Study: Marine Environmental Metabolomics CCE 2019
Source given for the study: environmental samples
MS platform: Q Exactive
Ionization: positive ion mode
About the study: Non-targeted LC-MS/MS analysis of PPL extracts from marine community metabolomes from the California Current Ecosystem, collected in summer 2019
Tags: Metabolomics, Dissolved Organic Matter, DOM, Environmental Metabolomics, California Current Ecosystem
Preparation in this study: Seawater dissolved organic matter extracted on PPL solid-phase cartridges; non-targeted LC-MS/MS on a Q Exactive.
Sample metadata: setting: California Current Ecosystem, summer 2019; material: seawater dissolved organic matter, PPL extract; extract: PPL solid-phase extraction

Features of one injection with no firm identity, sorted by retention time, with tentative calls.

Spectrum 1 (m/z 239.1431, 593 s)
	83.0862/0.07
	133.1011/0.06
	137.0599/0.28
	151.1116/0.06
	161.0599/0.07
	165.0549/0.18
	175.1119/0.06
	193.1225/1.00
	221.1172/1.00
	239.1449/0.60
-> Ion formula probably C17H19O+. A better scan would help confirm this. Some main peaks are unassigned, so the spectrum may be mixed.

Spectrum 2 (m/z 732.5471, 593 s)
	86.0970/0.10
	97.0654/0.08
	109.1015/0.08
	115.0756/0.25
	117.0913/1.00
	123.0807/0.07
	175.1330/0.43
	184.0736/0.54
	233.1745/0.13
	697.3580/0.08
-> By mass alone: 117.0913 C6H13O2+, 115.0756 C6H11O2+, 86.0970 C5H12N+.

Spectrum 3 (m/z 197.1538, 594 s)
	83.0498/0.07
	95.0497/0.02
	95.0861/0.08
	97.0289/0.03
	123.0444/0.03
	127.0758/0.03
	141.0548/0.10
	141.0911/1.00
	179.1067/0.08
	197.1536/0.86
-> Mass differences fit C4H8 to 141.0911. Main product ions: 141.0911 C8H13O2+, 95.0861 C7H11+, 83.0498 C5H7O+. C12H21O2+; most likely C12H20O2 as [M+H]+. No structure assigned.

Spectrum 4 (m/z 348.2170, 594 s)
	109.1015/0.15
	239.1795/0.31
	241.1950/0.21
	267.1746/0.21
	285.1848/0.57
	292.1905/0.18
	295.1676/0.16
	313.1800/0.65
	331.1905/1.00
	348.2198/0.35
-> Mass differences fit NH3 to 331.1905, H2O + NH3 to 313.1800. Main product ions: 267.1746 C19H23O+, 239.1795 C18H23+, 109.1015 C8H13+. C20H30NO4+; most likely C20H26O4 as [M+NH4]+. No structure assigned.

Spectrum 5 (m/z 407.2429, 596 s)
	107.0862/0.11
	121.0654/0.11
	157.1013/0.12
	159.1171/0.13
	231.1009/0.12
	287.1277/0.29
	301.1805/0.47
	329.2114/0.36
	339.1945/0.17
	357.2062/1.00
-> Main product ions: 329.2114 C21H29O3+, 301.1805 C19H25O3+, 159.1171 C12H15+, 157.1013 C12H13+, 121.0654 C8H9O+, 107.0862 C8H11+. C23H35O6+; most likely C23H34O6 as [M+H]+. No structure assigned.

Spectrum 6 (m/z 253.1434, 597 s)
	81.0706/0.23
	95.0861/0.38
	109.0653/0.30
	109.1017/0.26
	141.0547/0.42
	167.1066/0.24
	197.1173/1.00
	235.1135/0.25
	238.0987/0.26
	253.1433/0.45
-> C14H21O4+; most likely C14H20O4 as [M+H]+. No structure assigned.

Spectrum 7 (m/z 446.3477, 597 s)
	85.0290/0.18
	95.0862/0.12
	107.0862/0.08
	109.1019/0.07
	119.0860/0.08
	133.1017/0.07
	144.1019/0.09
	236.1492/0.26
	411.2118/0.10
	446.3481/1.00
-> Main product ions: 236.1492 C10H22NO5+, 144.1019 C7H14NO2+, 119.0860 C9H11+, 107.0862 C8H11+, 95.0862 C7H11+, 85.0290 C4H5O2+. C24H48NO6+; most likely C24H47NO6 as [M+H]+. No structure assigned.

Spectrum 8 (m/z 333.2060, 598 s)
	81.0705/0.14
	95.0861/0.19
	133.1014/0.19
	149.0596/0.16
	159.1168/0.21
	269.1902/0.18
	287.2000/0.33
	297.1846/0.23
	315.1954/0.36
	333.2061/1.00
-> Mass differences fit H2O to 315.1954, CH2O2 + H2O to 269.1902. C20H29O4+; most likely C20H28O4 as [M+H]+. No structure assigned.

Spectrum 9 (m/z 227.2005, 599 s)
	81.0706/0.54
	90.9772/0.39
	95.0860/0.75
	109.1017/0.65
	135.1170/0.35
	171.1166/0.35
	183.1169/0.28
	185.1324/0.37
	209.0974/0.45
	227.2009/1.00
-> Ion formula C14H27O2+; adduct and structure open. A better scan would help confirm this.

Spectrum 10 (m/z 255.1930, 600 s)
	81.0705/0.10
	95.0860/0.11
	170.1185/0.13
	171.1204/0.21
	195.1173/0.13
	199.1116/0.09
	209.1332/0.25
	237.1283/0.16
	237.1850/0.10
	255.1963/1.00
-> Ion formula probably C15H27O3+.

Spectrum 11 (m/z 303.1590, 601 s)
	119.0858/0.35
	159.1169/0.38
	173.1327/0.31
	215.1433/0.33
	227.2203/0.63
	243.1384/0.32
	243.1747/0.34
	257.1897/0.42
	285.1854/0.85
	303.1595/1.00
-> Mass differences fit C2H4O2 to 243.1384. Ion formula probably C18H23O4+.

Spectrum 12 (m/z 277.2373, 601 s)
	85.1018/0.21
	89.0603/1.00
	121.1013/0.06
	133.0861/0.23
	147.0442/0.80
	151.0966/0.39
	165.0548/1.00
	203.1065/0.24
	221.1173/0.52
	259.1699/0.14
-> [M+H]+ of C15H32O4; best candidate, uncertain: 2-[2-(2-nonoxyethoxy)ethoxy]ethanol, CCCCCCCCCOCCOCCOCCO.

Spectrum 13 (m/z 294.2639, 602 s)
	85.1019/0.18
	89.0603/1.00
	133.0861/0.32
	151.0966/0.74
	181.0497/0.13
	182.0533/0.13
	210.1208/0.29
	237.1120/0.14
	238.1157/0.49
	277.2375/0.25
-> Mass differences fit NH3 to 277.2375. Assigned ions: 277.2375 C15H33O4+, 151.0966 C6H15O4+, 85.1019 C6H13+. [M+NH4]+ of C15H32O4; best candidate, uncertain: 2-[2-(2-nonoxyethoxy)ethoxy]ethanol, CCCCCCCCCOCCOCCOCCO.
Ranked candidates for C15H32O4 [M+NH4]+: 2-[2-(2-nonoxyethoxy)ethoxy]ethanol, CCCCCCCCCOCCOCCOCCO (57%) | 2-[2-[2-(7-methyloctoxy)ethoxy]ethoxy]ethanol, CC(C)CCCCCCOCCOCCOCCO (3%) | something else (40%)

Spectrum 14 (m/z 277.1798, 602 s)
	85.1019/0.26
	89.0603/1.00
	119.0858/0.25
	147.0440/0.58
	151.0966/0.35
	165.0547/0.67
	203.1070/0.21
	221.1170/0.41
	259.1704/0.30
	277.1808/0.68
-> Mass differences fit H2O to 259.1704, C4H8 to 221.1170. C17H25O3+; most likely C17H24O3 as [M+H]+. No structure assigned.

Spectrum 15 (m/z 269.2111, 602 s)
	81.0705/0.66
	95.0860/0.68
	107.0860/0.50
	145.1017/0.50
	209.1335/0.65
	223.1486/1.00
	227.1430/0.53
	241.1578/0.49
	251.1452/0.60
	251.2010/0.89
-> Mass differences fit H2O to 251.2010. Ion formula probably C16H29O3+.

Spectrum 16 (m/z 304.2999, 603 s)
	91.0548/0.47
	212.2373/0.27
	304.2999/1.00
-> Benzododecinium, CCCCCCCCCCCC[N+](C)(C)Cc1ccccc1 or a close isomer (C21H38N, [M]+).
Ranked candidates for C21H38N [M]+: Benzododecinium, CCCCCCCCCCCC[N+](C)(C)Cc1ccccc1 (97%) | something else (3%)

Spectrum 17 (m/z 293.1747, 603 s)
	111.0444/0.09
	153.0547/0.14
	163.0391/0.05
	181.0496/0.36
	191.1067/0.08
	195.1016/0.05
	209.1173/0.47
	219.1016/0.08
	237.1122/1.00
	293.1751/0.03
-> Mass differences fit C4H8 to 237.1122. Peaks explained: 237.1122 C13H17O4+, 209.1173 C12H17O3+, 181.0496 C9H9O4+, 153.0547 C8H9O3+. C17H25O4+; most likely C17H24O4 as [M+H]+. No structure assigned.

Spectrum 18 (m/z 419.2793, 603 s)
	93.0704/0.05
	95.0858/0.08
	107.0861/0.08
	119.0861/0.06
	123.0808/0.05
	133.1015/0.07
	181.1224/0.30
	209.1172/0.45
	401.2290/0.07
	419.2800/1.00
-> [M+H]+ of C25H38O5; a weak lead is smenopyrone, CCc1oc(C(C)C(O)C(C)C2=C(C)C(=O)C(C)C(C(C)CC)O2)c(C)c(=O)c1C or something close to it.
Ranked candidates for C25H38O5 [M+H]+: smenopyrone, CCc1oc(C(C)C(O)C(C)C2=C(C)C(=O)C(C)C(C(C)CC)O2)c(C)c(=O)c1C (17%) | something else (83%)

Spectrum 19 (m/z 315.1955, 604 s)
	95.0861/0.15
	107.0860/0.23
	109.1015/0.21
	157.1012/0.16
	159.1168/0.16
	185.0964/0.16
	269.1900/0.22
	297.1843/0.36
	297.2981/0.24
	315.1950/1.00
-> Mass differences fit CH2O2 to 269.1900. Ion formula C20H27O3+; adduct and structure open.

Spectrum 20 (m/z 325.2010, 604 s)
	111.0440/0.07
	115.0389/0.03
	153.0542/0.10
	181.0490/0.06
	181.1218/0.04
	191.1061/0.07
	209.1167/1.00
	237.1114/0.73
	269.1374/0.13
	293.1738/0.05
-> Ion formula C18H29O5+; adduct and structure open. A better scan would help confirm this.

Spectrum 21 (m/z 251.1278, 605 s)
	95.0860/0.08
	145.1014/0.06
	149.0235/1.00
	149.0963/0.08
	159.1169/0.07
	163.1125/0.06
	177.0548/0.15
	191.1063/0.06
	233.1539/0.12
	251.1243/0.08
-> C14H19O4+; most likely C14H18O4 as [M+H]+. No structure assigned.
Ranked candidates for C14H18O4 [M+H]+: 2-O-butyl 1-O-ethyl benzene-1,2-dicarboxylate, CCCCOC(=O)c1ccccc1C(=O)OCC (30%) | 1-O-ethyl 2-O-(2-methylpropyl) benzene-1,2-dicarboxylate, CCOC(=O)c1ccccc1C(=O)OCC(C)C (4%) | something else (66%)

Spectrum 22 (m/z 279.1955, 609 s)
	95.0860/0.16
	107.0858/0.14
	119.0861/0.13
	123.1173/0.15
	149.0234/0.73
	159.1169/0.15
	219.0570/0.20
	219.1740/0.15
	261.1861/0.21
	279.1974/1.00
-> Mass differences fit H2O to 261.1861, C2H4O2 to 219.1740. Ion formula C17H27O3+; adduct and structure open.

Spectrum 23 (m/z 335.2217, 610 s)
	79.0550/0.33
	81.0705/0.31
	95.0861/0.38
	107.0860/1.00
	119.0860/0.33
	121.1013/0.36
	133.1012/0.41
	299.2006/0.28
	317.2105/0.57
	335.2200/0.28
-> Mass differences fit 2 H2O to 299.2006. C20H31O4+; most likely C20H30O4 as [M+H]+. No structure assigned.

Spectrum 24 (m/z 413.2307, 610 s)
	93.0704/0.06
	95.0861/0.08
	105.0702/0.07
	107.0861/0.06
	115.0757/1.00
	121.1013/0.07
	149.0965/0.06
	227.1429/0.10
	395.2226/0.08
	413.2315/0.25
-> Ion formula probably C25H33O5+. A better scan would help confirm this.

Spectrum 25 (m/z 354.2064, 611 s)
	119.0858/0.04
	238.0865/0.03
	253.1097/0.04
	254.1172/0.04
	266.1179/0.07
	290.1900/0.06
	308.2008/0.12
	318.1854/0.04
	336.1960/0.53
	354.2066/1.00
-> Mass differences fit H2O to 336.1960, CH2O2 to 308.2008. Ion formula C22H28NO3+; adduct and structure open.

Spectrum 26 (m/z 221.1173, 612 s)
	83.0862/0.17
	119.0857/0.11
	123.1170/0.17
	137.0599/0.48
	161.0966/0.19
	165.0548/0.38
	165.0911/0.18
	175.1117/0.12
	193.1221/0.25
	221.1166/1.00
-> Mass differences fit CO to 193.1221, CH2O2 to 175.1117, C4H8 to 165.0548, C2H4O2 to 161.0966. Ion formula C13H17O3+; adduct and structure open. A better scan would help confirm this.

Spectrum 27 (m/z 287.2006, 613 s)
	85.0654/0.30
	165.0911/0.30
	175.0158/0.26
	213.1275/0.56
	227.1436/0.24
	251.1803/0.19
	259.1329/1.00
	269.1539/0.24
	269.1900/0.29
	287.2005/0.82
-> Mass differences fit H2O to 269.1900, 2 H2O to 251.1803. Ion formula C19H27O2+; adduct and structure open.

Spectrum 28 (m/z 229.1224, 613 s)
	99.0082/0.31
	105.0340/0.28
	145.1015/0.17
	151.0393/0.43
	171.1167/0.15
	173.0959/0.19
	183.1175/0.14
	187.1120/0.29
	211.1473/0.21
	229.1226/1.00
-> Mass differences fit C2H2O to 187.1120, CH2O2 to 183.1175. Assigned ions: 187.1120 C13H15O+, 105.0340 C7H5O+. Ion formula C15H17O2+; adduct and structure open.
Ranked candidates for C15H18O3 [M+H-H2O]+: Loxoprofen, CC(C(=O)O)c1ccc(CC2CCCC2=O)cc1 (12%) | something else (88%)

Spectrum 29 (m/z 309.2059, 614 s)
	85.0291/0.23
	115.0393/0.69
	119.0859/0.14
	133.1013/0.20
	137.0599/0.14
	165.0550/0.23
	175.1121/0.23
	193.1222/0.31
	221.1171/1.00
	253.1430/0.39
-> C18H29O4+; most likely C18H28O4 as [M+H]+. No structure assigned.

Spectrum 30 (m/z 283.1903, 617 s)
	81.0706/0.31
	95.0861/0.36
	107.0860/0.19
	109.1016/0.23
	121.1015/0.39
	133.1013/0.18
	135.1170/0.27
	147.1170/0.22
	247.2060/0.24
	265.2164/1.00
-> Ion formula C16H27O4+; adduct and structure open.
